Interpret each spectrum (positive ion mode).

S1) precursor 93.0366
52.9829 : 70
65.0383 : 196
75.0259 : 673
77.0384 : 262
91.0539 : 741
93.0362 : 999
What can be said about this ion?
Mass differences fit H2O to 75.0259.

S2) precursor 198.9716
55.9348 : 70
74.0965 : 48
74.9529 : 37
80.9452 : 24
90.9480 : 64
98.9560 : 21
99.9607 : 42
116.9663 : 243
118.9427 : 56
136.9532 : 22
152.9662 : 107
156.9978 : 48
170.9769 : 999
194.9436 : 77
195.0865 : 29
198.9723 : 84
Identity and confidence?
Reads as inorganic or metal-containing ion.

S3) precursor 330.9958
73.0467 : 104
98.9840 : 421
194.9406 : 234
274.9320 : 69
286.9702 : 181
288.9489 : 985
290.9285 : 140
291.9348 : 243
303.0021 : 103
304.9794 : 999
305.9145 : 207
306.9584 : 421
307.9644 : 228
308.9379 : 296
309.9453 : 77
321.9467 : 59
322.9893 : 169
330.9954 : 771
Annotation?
Reads as inorganic or metal-containing ion.

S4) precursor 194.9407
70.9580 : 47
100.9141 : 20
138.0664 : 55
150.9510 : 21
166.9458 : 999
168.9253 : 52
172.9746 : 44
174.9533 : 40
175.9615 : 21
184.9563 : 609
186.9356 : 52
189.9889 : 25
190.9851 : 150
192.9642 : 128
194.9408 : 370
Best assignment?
Reads as inorganic or metal-containing ion.

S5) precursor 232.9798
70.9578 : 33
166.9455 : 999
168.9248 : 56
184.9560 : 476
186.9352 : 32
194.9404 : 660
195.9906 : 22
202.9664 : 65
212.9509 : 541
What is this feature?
Reads as inorganic or metal-containing ion.

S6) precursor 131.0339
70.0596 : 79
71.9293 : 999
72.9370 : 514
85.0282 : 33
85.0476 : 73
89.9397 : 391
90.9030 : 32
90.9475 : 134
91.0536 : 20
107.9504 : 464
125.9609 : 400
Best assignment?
Tentative composition C5H7O4+. Much of the strong signal is not assigned to this ion.

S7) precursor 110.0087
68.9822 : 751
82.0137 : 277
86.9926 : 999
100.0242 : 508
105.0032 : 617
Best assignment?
Likely magnesium adduct ion: MgC3H4NO2+.

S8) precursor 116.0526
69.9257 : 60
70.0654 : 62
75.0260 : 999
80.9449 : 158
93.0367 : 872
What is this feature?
Likely aluminium adduct ion: AlC3H9N2O+.

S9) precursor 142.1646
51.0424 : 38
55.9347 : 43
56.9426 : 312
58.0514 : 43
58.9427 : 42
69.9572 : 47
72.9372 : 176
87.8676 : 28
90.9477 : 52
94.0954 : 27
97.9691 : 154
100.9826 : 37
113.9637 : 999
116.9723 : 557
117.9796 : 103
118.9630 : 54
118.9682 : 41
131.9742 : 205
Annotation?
Reads as inorganic or metal-containing ion.

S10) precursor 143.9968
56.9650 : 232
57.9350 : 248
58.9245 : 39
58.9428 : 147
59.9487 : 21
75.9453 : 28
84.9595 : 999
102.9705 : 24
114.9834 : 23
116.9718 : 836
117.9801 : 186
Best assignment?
Reads as inorganic or metal-containing ion.

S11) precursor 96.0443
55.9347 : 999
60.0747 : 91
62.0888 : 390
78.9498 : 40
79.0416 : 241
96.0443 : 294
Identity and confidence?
Tentative composition C5H6NO+. Much of the strong signal is not assigned to this ion.

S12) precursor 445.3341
55.0182 : 999 <C3H3O+>
57.0701 : 36
68.9557 : 31
68.9662 : 28
71.0855 : 23
73.0284 : 33
89.0056 : 228 <C3H5OS+>
115.0212 : 226 <C5H7OS+>
119.0163 : 62 <C4H7O2S+>
143.0161 : 643 <C6H7O2S+>
175.0417 : 34
Best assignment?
[M+H]+ of C25H48O4S; probably methyl 3-(3-octadecoxy-3-oxopropyl)sulfanylpropanoate, CCCCCCCCCCCCCCCCCCOC(=O)CCSCCC(=O)OC or a near isomer. Class: Carboxylic acids and derivatives.
Chance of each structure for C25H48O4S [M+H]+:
- methyl 3-(3-octadecoxy-3-oxopropyl)sulfanylpropanoate, CCCCCCCCCCCCCCCCCCOC(=O)CCSCCC(=O)OC, p=0.75
- not listed, p=0.25

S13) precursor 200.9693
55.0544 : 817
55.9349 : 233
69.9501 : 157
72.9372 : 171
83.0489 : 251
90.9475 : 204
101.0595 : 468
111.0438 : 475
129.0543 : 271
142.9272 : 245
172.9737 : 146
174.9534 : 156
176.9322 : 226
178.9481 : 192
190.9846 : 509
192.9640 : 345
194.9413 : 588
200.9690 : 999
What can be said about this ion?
Reads as inorganic or metal-containing ion.

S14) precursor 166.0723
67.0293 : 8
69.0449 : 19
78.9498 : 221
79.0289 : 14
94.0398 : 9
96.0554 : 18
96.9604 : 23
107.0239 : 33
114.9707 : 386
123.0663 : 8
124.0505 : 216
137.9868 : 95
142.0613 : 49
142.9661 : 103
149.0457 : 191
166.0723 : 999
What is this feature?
The ion is C6H8N5O+.

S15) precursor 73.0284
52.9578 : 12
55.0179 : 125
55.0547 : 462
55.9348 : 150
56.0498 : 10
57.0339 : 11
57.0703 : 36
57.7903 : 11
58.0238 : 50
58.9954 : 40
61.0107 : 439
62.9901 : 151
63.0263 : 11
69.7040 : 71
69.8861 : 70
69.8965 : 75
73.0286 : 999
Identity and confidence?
Tentative composition C3H5O2+.

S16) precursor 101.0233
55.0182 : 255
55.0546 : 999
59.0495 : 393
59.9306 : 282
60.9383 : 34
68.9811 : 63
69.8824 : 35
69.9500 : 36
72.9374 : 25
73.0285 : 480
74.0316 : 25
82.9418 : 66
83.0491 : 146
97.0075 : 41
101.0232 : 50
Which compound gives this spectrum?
The ion is C4H5O3+. Much of the strong signal is not assigned to this ion.

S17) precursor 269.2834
55.0546 : 770 <C4H7+>
57.0702 : 504 <C4H9+>
69.0700 : 999 <C5H9+>
71.0856 : 191 <C5H11+>
76.8916 : 49
83.0855 : 738 <C6H11+>
85.1011 : 47 <C6H13+>
95.0860 : 45 <C7H11+>
97.1014 : 515 <C7H13+>
111.1166 : 78 <C8H15+>
194.1172 : 293
Best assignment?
Tentatively the lipid FOH 18:1 (C18H36O, [M+H]+).

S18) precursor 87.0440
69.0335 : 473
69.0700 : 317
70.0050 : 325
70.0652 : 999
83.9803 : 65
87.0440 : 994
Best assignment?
Mass differences fit H2O to 69.0335. Small ions: 69.0335 C4H5O+.

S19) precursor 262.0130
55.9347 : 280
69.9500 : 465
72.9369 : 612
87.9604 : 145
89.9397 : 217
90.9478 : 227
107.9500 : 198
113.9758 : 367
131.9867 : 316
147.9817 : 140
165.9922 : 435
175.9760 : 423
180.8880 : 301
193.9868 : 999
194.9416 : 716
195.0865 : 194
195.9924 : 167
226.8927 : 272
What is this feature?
Reads as inorganic or metal-containing ion.

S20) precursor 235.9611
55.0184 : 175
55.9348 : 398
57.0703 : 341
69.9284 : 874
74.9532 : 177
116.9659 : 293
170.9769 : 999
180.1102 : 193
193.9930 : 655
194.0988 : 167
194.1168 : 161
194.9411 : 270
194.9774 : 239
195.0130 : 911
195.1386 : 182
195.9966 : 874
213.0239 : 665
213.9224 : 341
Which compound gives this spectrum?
Small ions: 55.0184 C3H3O+.

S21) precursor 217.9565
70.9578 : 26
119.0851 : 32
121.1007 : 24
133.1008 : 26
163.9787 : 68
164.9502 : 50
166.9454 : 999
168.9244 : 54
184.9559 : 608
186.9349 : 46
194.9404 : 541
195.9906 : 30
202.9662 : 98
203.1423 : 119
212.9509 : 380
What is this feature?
Reads as inorganic or metal-containing ion.

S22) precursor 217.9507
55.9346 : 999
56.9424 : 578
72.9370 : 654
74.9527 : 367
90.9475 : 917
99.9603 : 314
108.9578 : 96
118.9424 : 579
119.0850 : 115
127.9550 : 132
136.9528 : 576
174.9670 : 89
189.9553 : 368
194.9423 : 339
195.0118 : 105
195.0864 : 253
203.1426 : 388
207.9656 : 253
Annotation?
Reads as inorganic or metal-containing ion.

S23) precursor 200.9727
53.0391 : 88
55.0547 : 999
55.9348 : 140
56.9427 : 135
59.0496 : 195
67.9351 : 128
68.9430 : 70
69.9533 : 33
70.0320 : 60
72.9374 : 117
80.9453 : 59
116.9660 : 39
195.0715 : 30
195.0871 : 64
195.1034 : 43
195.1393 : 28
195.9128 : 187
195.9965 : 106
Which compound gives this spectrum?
No confident match or formula.

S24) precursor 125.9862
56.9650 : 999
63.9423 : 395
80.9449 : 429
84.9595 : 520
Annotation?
Reads as inorganic or metal-containing ion.

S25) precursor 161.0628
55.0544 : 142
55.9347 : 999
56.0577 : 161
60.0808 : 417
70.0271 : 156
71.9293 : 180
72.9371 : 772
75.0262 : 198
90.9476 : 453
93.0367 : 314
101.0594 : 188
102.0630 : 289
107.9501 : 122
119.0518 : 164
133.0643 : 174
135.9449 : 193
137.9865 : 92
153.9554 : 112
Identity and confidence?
Mass differences fit C2H2O to 119.0518. Small ions: 55.0544 C4H7+.
